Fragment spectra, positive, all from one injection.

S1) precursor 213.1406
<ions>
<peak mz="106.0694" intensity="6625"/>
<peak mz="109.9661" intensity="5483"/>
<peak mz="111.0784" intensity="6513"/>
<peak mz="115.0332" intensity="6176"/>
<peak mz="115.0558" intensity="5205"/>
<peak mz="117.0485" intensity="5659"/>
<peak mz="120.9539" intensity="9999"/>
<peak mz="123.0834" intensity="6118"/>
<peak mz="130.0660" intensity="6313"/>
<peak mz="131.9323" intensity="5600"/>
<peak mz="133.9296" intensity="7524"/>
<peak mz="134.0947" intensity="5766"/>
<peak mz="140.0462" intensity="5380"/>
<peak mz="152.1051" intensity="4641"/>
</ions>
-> Low-mass fragments fit 130.0660 C9H8N+. RT = 922 s

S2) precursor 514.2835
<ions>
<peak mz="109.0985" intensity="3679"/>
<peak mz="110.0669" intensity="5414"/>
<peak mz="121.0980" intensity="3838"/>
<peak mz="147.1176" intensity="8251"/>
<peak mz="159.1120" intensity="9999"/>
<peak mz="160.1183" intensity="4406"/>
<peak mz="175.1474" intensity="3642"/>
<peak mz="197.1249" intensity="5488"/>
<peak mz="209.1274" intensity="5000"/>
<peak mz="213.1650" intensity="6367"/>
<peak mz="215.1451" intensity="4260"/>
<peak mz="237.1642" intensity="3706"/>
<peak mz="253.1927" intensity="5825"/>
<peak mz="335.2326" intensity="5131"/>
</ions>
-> Low-mass fragments fit 147.1176 C11H15+. RT = 927 s

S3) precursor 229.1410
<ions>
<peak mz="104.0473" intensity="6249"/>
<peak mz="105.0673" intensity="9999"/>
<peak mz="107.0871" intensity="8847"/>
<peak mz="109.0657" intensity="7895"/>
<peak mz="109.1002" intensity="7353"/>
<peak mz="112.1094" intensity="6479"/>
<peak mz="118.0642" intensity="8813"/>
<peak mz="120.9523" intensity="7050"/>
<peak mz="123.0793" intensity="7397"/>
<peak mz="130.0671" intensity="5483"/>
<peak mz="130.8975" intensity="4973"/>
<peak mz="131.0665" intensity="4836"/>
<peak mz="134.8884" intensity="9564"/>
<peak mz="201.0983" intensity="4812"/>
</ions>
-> Not annotated. RT = 928 s

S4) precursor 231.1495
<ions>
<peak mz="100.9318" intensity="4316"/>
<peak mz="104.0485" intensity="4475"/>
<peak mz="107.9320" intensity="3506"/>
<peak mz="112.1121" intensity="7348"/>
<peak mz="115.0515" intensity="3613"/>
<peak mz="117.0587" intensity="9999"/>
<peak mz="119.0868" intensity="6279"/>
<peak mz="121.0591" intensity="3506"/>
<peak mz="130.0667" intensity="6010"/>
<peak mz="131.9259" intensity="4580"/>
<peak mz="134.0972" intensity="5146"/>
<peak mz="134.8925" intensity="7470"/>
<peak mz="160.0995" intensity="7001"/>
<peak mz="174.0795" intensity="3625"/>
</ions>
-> Low-mass fragments fit 134.0972 C9H12N+, 112.1121 C7H14N+. RT = 929 s

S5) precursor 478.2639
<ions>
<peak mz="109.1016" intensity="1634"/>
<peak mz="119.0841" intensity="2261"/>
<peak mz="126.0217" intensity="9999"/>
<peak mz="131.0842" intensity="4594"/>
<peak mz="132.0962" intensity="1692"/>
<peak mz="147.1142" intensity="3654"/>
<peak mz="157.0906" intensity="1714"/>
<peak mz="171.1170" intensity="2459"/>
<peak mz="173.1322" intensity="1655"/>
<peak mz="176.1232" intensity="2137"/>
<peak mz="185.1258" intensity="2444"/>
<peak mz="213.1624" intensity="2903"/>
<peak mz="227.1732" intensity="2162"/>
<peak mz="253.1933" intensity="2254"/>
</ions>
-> Best ion formula, uncertain: C26H40NO5S+. RT = 930 s

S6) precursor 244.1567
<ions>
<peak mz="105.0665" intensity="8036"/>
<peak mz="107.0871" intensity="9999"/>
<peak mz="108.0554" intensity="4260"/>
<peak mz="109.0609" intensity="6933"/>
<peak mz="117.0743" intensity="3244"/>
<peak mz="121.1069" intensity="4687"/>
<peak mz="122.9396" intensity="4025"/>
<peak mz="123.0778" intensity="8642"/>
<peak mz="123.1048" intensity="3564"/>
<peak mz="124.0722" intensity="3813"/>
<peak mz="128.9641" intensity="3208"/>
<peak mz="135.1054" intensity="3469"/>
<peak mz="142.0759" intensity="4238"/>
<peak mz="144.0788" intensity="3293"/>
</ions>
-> Low-mass fragments fit 108.0554 C5H6N3+. RT = 937 s

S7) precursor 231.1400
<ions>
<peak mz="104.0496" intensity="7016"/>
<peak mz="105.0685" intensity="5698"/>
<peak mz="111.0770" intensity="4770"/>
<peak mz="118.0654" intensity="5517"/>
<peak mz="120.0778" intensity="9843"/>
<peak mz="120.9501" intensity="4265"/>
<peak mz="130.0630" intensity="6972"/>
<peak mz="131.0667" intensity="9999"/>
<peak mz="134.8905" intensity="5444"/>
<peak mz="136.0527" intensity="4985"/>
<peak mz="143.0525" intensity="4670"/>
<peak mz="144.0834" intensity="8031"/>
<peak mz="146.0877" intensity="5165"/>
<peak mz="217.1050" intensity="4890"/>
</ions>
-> Not annotated. RT = 938 s

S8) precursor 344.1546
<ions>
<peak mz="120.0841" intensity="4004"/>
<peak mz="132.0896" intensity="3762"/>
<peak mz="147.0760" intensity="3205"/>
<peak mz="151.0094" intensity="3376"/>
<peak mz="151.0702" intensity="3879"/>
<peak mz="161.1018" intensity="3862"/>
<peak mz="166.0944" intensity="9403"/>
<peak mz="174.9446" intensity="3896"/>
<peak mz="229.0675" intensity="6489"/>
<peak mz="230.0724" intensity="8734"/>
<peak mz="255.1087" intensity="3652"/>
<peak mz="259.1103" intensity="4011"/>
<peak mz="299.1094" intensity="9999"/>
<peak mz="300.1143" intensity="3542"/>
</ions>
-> Low-mass fragments fit 147.0760 C5H11N2O3+. RT = 953 s

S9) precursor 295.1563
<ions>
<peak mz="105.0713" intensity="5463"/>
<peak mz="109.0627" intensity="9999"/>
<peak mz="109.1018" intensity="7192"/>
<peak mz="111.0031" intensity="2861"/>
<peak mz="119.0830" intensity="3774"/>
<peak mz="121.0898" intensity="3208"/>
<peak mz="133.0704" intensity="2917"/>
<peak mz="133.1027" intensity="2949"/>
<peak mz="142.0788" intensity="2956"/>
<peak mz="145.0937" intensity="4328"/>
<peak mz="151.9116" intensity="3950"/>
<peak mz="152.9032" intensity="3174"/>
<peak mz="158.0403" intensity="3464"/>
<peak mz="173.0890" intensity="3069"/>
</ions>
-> Precursor loses C6H10O5 to 133.1027. Low-mass fragments fit 109.1018 C8H13+. RT = 955 s

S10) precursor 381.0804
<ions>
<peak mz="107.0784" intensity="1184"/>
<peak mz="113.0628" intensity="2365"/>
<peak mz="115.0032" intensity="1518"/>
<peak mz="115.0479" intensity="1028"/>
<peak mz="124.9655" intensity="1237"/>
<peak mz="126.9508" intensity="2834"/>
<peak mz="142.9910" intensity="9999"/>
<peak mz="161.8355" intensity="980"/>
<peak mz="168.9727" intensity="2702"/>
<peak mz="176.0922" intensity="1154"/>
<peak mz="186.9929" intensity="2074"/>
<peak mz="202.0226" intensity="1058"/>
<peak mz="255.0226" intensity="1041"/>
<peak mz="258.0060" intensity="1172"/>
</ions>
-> Low-mass fragments fit 115.0032 C4H3O4+. RT = 971 s

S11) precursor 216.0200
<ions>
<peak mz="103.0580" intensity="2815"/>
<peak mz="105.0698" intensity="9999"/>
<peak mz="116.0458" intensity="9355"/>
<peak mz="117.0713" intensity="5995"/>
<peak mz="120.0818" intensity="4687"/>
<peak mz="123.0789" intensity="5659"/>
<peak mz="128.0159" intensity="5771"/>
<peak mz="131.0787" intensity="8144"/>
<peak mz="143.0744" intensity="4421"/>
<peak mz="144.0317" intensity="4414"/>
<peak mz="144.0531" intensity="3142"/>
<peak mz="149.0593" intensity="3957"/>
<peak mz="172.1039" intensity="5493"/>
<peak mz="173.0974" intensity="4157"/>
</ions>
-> Unassigned. RT = 985 s

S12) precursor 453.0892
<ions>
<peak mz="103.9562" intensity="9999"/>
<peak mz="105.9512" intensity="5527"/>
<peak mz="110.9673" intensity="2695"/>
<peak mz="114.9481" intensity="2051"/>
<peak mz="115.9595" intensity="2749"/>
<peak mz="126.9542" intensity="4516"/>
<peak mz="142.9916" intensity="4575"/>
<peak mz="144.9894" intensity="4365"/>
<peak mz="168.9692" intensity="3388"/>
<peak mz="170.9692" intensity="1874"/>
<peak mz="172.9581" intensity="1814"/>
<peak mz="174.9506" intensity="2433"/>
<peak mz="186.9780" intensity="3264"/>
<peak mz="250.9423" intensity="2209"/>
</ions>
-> Reads as inorganic or metal-containing ion. Estimated probability 0.65. RT = 986 s

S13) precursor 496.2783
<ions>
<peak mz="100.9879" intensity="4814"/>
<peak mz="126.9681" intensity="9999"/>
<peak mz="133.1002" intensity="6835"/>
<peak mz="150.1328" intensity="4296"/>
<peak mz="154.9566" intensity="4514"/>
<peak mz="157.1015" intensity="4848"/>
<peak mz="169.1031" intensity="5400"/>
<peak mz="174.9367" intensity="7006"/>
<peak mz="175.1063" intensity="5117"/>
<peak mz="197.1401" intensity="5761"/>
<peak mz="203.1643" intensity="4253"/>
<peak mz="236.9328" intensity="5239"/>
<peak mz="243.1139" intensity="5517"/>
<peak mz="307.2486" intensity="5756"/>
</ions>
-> Low-mass fragments fit 157.1015 C12H13+. RT = 988 s

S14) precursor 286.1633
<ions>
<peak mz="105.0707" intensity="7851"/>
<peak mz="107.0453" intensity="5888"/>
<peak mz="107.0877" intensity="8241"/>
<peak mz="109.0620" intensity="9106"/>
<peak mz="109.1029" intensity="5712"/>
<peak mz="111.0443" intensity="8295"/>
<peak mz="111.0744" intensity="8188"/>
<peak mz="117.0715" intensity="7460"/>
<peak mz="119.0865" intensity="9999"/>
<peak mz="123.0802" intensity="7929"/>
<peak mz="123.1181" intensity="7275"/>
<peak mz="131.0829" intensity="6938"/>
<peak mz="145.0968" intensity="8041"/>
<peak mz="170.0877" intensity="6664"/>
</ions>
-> Low-mass fragments fit 119.0865 C9H11+, 111.0443 C6H7O2+, 105.0707 C8H9+. RT = 989 s

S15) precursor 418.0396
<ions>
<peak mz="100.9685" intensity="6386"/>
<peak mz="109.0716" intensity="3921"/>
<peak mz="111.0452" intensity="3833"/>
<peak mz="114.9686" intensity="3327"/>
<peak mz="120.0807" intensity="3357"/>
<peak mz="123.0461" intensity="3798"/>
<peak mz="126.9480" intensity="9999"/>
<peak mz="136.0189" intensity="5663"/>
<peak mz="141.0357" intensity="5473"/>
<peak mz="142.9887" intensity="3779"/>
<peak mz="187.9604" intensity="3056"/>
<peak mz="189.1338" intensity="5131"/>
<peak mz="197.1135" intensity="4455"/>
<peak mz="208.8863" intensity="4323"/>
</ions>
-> Low-mass fragments fit 120.0807 C8H10N+. RT = 999 s

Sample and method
Listed for the study as a whole: rat, mouse
Acquired on: 6530 QTOF/MS
Preparation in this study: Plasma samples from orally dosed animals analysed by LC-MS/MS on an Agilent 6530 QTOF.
Time: 1 h
Material: plasma
Dataset: sildenafil oral dosing in vivo data at rat, mouse
Tags: sildenafil, in vivo, oral dosing, rat, mouse
Repository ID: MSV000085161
